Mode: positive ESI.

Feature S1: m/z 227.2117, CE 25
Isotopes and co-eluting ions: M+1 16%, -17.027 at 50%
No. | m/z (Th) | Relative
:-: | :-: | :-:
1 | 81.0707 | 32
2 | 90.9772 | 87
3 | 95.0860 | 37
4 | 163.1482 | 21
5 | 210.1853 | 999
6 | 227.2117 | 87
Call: Tentative composition C13H27N2O+. RT 172 s.
Fragment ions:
210.1853 C13H24NO+
227.2117 precursor

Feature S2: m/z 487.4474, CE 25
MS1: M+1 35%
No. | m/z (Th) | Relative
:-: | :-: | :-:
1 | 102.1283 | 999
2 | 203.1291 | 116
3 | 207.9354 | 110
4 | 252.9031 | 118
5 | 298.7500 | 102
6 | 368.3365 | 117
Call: Fragments with one fitting formula: 102.1283 C6H16N+. Candidate ion formulas, none certain: C28H59N2O4+ 0.40. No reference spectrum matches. RT 174 s.

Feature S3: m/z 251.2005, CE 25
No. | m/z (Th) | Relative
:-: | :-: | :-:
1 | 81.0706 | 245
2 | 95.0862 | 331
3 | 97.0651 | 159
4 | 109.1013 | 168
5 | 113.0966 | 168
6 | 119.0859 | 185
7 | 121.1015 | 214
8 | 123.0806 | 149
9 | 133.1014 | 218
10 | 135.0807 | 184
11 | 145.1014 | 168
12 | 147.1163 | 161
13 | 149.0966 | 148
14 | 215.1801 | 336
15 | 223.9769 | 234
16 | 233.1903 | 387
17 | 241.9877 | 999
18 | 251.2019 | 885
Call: Ion formula C16H27O2+; adduct and structure open. The spectrum may be mixed. RT 174 s.
Fragment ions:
81.0706 C6H9+
95.0862 C7H11+
97.0651 C6H9O+
109.1013 C8H13+
113.0966 C7H13O+
119.0859 C9H11+
121.1015 C9H13+
123.0806 C8H11O+
133.1014 C10H13+
135.0807 C9H11O+
149.0966 C10H13O+
215.1801 C16H23+
233.1903 C16H25O+
251.2019 precursor

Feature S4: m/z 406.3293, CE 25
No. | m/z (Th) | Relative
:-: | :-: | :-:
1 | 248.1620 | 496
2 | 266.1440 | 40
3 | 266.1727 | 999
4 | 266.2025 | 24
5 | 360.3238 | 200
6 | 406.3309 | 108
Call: Tentative composition C23H45NNaO3+. The spectrum may be mixed. RT 175 s.

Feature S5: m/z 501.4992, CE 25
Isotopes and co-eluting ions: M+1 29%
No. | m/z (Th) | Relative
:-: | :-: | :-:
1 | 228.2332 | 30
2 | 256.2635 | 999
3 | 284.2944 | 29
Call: Tentative composition C30H65N2O3+. This scan alone may not settle the call. RT 176 s.

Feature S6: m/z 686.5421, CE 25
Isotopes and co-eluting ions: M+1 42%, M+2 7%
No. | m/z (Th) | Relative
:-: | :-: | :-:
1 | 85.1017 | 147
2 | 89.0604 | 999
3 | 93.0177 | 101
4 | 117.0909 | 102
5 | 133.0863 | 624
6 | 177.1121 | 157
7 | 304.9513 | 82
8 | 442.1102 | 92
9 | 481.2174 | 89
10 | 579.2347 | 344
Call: Tentative composition C35H76NO11+. This scan alone may not settle the call. RT 176 s.
Chance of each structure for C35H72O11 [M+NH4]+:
CCCCCCCCCCCCCCCOCCOCCOCCOCCOCCOCCOCCOCCOCCOCCO, p=0.11
something else, p=0.89
Fragment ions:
85.1017 C6H13+
89.0604 C4H9O2+
117.0909 C6H13O2+
133.0863 C6H13O3+
177.1121 C8H17O4+

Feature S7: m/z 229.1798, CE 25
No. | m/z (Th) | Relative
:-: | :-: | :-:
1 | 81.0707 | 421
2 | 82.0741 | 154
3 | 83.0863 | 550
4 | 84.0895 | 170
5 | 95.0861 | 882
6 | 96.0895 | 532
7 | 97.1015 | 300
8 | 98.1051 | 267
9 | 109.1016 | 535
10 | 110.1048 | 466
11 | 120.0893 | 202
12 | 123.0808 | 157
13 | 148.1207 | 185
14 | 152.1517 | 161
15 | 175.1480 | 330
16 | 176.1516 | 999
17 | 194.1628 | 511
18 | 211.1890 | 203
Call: Tentative composition C13H25O3+. Much of the strong signal is not assigned to this ion. The spectrum may be mixed. RT 177 s.

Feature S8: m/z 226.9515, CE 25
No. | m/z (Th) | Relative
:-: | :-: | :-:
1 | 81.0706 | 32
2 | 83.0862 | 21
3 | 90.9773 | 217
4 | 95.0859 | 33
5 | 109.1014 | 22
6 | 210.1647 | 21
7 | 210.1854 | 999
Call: Probably not a sample metabolite as such: salt cluster ion, C3HO4F3Na3+. This scan alone may not settle the call. The spectrum may be mixed. RT 178 s.

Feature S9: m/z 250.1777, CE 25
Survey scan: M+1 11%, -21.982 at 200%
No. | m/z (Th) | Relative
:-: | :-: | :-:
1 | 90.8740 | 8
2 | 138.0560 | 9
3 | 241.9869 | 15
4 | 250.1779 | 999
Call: Ion formula C13H25NNaO2+; adduct and structure open. Another ion of the same compound would help confirm this. RT 178 s.

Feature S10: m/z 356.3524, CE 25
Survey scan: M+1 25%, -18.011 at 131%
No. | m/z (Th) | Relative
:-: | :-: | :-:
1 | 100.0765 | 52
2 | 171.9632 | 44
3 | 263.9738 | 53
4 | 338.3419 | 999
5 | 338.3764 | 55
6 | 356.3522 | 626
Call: Ion formula C22H46NO2+; adduct and structure open. RT 181 s.

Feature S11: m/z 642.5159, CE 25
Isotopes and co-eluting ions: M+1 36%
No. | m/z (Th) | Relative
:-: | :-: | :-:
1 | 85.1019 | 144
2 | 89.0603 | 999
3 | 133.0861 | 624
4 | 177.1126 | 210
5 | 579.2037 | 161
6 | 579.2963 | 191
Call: C33H72NO10+; most likely C33H68O10 as [M+NH4]+. No structure assigned. RT 181 s.
Chance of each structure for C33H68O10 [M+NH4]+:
CCCCCCCCCCCCCCCOCCOCCOCCOCCOCCOCCOCCOCCOCCO, p=0.46
CCCCCCCCCCCCCC(C)OCCOCCOCCOCCOCCOCCOCCOCCOCCO (in silico), p=0.03
something else, p=0.51
Fragment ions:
85.1019 C6H13+
89.0603 C4H9O2+
133.0861 C6H13O3+
177.1126 C8H17O4+

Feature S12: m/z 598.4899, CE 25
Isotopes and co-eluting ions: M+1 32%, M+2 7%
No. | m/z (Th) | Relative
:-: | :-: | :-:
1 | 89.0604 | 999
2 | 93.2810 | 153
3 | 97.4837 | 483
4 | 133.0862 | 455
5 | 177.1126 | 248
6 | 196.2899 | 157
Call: C31H68NO9+; most likely C31H64O9 as [M+NH4]+. No structure assigned. Class: Organooxygen compounds. RT 184 s.
Chance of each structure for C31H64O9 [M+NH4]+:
CCCCCCCCCCCCCCCOCCOCCOCCOCCOCCOCCOCCOCCO, p=0.48
CC(C)CCCC(C)CCCC(C)CCOCCOCCOCCOCCOCCOCCOCCOCCO, p=0.05
CCCCCCCCCCCCCOCC(C)OCC(C)OCCOCCOCCOCCOCCOCCO, p=0.03
something else, p=0.44

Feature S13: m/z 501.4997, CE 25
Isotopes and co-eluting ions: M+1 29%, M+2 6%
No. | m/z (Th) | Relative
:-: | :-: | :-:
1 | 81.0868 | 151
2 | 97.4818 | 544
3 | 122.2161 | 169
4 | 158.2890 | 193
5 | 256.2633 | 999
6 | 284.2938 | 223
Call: Tentative composition C30H65N2O3+. This scan alone may not settle the call. RT 184 s.

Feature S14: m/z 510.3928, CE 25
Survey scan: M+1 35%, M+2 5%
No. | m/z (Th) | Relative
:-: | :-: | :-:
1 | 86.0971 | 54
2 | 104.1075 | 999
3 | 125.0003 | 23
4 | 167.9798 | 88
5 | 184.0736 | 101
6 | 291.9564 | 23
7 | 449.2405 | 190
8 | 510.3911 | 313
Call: A weak lead: LPC O-18:0, C26H56NO6P, [M+H]+. RT 187 s.
Fragment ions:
86.0971 C5H12N+
104.1075 C5H14NO+
184.0736 C5H15NO4P+
510.3911 precursor

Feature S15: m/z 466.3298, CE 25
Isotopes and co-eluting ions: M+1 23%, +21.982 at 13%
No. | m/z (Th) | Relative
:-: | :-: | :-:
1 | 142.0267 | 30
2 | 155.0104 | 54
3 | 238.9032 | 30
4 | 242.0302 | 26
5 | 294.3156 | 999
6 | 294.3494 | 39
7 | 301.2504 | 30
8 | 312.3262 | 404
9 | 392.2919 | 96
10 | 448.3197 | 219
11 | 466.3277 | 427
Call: Ion formula C23H49NO6P+; adduct and structure open. RT 188 s.

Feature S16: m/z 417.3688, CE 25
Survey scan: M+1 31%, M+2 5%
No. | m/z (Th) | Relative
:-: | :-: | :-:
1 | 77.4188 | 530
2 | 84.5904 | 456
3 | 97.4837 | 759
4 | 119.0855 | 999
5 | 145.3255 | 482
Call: Tentative composition C26H50NaO2+. Another ion of the same compound would help confirm this. Much of the strong signal is not assigned to this ion. RT 189 s.

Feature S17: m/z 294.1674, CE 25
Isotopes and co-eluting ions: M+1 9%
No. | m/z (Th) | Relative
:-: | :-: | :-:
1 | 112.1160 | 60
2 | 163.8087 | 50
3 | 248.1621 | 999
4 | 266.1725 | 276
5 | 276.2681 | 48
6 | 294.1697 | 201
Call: Tentative composition C14H25NNaO4+. RT 191 s.

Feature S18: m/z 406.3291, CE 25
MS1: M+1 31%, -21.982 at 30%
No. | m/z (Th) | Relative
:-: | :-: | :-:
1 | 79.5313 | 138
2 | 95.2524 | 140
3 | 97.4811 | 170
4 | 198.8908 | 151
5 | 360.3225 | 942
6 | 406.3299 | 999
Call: Tentative composition C23H45NNaO3+. This scan alone may not settle the call. RT 192 s.

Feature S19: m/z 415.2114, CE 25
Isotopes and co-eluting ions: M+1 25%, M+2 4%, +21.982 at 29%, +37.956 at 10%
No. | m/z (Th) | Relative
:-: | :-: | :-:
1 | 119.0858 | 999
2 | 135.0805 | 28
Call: Tentative composition C24H31O6+. RT 193 s.
Chance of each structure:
Dimethyldibenzylidene sorbitol, Cc1ccc(C2OC3COC(c4ccc(C)c(C)c4)OC3C(C(O)CO)O2)cc1C as [M+H]+, p=0.15
CCc1ccc(C2OC3COC(c4ccc(CC)cc4)OC3C(C(O)CO)O2)cc1 as [M+H]+, p=0.05
Schizandrin, COc1cc2c(c(OC)c1OC)-c1c(cc(OC)c(OC)c1OC)CC(C)(O)C(C)C2 as [M+H-H2O]+, p=0.04
something else, p=0.76
Fragment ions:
119.0858 C9H11+

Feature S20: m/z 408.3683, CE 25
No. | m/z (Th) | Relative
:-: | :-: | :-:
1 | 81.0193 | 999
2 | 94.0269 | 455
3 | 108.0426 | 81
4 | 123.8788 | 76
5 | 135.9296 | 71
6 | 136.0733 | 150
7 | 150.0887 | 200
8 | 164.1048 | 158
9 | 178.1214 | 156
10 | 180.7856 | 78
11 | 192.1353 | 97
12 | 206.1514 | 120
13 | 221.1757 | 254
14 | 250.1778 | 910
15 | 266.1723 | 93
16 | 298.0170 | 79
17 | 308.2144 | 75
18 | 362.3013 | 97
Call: C22H50NO5+; most likely C22H46O5 as [M+NH4]+. No structure assigned. The spectrum may be mixed. RT 194 s.
Chance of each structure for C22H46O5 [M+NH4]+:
2-[2-[2-(2-tetradecoxyethoxy)ethoxy]ethoxy]ethanol, CCCCCCCCCCCCCCOCCOCCOCCOCCO, p=0.41
something else, p=0.59
Fragment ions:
81.0193 CH5O4+
221.1757 C11H25O4+

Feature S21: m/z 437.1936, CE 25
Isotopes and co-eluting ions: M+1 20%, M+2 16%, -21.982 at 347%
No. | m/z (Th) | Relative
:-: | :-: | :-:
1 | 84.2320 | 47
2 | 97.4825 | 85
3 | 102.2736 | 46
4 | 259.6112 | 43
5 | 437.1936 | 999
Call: Tentative composition C24H30NaO6+. Another ion of the same compound would help confirm this. RT 194 s.

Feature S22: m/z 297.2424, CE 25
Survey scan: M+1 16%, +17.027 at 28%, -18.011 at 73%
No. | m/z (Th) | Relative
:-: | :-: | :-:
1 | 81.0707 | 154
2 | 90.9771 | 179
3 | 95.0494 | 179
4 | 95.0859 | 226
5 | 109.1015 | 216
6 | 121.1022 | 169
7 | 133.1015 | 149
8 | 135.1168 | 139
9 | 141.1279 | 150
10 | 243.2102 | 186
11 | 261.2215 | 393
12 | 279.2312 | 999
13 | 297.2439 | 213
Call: Ion formula C18H33O3+; adduct and structure open. RT 195 s.

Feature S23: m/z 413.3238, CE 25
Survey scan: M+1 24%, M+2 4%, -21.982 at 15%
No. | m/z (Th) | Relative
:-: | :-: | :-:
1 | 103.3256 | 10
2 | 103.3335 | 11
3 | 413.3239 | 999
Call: Tentative composition C22H46NaO5+. Another ion of the same compound would help confirm this. RT 196 s.

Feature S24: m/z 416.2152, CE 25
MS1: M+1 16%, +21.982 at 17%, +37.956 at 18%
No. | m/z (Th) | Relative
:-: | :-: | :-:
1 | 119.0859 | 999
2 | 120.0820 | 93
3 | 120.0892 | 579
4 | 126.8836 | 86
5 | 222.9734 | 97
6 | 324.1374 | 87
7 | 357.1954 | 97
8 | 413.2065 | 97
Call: Tentative composition C24H31O6+. The selected precursor is its M+1 isotope peak. RT 197 s.

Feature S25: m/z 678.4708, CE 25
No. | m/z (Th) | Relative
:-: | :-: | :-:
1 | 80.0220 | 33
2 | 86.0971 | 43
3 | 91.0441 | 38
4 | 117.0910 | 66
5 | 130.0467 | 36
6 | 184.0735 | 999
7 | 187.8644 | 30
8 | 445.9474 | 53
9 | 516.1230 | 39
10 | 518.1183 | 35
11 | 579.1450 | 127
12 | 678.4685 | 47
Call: Tentative composition C35H69NO9P+. The spectrum may be mixed. RT 197 s.
Fragment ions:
86.0971 C5H12N+
117.0910 C6H13O2+
184.0735 C5H15NO4P+
678.4685 precursor

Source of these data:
MS platform: Thermo Q Exactive Orbitrap
Method: positive ion mode
Run type: pooled QC
This injection: sample source: Renal cancer cells (RCC4) Factor Value[Ion; chromatography: Reversed phase; ACQUITY UPLC CSH C18 (150 x 2.1mm,1.7um); material: Renal cancer cells (RCC4)
Study: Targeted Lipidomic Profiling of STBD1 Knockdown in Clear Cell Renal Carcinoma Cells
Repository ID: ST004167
